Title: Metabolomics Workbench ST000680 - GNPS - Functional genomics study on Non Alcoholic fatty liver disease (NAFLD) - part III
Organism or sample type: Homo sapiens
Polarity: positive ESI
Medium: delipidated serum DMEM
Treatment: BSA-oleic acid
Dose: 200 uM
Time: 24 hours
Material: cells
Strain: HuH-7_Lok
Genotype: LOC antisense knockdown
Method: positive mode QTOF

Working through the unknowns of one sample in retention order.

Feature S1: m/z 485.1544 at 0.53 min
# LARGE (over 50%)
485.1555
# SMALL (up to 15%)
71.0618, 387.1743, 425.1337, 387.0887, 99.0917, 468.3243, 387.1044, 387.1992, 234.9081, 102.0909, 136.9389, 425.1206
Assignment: Precursor loses C2H4O2 to 425.1337. Low-mass fragments fit 99.0917 C5H11N2+.

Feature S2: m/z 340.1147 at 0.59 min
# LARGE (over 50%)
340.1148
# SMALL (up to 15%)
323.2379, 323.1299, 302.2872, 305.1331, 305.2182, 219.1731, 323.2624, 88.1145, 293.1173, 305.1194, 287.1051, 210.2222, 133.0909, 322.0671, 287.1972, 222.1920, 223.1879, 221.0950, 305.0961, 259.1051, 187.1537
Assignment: Unknown.

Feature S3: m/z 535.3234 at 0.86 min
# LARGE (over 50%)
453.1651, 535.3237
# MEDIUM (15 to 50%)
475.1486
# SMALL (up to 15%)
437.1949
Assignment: Ion formula probably C25H52KO9+. Another ion of the same compound would help confirm this. Some main peaks are unassigned, so the spectrum may be mixed.

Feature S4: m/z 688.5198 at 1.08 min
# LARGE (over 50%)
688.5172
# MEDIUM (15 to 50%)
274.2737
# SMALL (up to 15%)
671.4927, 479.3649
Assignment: Ion formula probably C34H74NO12+. The call may need more than this one scan.
Peak formulas, by exact mass: 688.5172 precursor; 671.4927 C34H71O12+ loss of NH3; 274.2737 C16H36NO2+

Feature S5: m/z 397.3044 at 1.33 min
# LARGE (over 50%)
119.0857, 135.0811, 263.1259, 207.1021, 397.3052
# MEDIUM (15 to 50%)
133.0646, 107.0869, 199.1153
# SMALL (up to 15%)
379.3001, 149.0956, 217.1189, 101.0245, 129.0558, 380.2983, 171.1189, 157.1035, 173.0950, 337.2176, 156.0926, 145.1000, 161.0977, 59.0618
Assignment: Low-mass fragments fit 135.0811 C9H11O+, 119.0857 C9H11+.

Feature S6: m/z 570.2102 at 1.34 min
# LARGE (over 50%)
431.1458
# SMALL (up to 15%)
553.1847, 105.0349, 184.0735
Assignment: Candidate ion formulas, none certain: C25H36N3O10S+ (88% of fragment height). Precursor loses NH3 to 553.1847.

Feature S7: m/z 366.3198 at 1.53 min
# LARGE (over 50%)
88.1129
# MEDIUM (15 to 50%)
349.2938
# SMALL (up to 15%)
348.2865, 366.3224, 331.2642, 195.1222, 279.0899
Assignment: Ion formula probably C19H44NO5+.
Peak formulas, by exact mass: 366.3224 precursor; 349.2938 C19H41O5+ loss of NH3; 195.1222 C8H19O5+

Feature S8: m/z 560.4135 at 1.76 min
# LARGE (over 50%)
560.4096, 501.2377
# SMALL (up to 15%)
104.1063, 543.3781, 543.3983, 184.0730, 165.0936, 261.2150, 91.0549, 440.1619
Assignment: Ion formula probably C30H58NO8+. The call may need more than this one scan.

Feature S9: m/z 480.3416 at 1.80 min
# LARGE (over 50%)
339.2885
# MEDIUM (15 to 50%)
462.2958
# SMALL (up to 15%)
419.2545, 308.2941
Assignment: Ion formula probably C24H51NO6P+.
Peak formulas, by exact mass: 339.2885 C21H39O3+; 308.2941 C20H38NO+

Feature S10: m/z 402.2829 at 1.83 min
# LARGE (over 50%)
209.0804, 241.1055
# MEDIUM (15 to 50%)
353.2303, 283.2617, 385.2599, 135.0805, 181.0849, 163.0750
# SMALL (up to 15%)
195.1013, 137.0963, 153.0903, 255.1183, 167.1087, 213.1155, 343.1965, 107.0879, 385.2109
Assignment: Low-mass fragments fit 137.0963 C9H13O+, 135.0805 C9H11O+.

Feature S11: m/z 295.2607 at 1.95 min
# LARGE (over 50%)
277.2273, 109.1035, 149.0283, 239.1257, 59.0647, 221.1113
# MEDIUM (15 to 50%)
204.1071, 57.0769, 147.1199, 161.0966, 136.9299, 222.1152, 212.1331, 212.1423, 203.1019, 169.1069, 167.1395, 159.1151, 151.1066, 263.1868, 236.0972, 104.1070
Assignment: Low-mass fragments fit 104.1070 C5H14NO+. Commonly read as 104.1070 (choline), though other structures fit.

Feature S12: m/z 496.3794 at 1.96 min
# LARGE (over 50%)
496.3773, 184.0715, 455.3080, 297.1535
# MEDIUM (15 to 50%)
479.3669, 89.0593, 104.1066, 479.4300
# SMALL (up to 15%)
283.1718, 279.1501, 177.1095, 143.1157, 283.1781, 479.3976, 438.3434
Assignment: Low-mass fragments fit 104.1066 C5H14NO+, 89.0593 C4H9O2+. Commonly read as 104.1066 (choline), 89.0593 (polyethylene glycol unit), though other structures fit.

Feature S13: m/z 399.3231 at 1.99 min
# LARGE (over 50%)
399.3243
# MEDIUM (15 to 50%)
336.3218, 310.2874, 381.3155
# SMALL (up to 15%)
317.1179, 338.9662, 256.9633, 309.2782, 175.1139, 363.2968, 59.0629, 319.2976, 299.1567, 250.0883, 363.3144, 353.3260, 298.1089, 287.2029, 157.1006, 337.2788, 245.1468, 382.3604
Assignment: Low-mass fragments fit 157.1006 C12H13+.

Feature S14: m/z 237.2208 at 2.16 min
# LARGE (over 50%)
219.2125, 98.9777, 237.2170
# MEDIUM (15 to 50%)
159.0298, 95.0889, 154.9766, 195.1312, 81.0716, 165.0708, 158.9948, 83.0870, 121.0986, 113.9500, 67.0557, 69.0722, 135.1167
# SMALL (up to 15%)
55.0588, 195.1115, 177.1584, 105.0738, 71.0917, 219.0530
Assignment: Low-mass fragments fit 135.1167 C10H15+.

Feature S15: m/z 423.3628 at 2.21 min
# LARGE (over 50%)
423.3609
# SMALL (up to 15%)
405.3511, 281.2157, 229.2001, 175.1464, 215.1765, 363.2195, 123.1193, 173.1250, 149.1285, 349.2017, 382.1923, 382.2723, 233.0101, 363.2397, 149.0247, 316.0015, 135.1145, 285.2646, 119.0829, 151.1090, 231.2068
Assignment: Low-mass fragments fit 149.1285 C6H17N2O2+.

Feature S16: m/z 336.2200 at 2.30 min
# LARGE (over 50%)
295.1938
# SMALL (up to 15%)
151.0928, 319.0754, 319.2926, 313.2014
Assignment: Candidate ion formulas, none certain: C16H34NO4S+ (40% of fragment height).

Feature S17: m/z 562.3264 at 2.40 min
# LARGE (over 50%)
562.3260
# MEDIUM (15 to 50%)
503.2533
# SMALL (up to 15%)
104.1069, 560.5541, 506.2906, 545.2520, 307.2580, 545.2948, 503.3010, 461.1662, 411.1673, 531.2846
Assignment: Precursor loses C3H9N to 503.2533. Low-mass fragments fit 104.1069 C5H14NO+. Commonly read as 104.1069 (choline), though other structures fit.

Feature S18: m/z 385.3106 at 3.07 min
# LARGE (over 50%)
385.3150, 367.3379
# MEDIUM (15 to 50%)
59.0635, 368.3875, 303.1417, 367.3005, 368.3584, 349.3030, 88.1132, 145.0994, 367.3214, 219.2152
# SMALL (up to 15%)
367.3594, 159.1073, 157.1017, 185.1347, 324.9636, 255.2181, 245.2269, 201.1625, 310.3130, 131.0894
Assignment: Precursor loses H2O to 367.3005. Low-mass fragments fit 157.1017 C12H13+.

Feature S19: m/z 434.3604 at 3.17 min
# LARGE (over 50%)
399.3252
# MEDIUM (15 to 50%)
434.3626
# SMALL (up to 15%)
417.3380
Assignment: Likely formula C27H44O3 ([M+NH4]+, ion C27H48NO3+). Class: Steroids and steroid derivatives.
Peak formulas, by exact mass: 434.3626 precursor; 417.3380 C27H45O3+ loss of NH3; 399.3252 C27H43O2+ loss of H2O + NH3

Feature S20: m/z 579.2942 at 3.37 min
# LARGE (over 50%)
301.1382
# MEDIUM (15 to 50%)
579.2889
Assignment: Ion formula probably C32H44NaO8+. A better scan would help confirm this.

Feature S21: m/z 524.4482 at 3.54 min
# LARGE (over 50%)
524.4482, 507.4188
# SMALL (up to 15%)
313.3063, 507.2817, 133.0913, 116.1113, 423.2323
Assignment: Ion formula probably C28H62NO7+. A better scan would help confirm this.

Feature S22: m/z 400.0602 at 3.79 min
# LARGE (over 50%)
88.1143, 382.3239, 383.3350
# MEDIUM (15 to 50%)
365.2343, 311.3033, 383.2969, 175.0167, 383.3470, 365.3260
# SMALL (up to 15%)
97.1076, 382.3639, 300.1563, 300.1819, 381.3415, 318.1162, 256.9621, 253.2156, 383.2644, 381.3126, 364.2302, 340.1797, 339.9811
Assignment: Unknown.
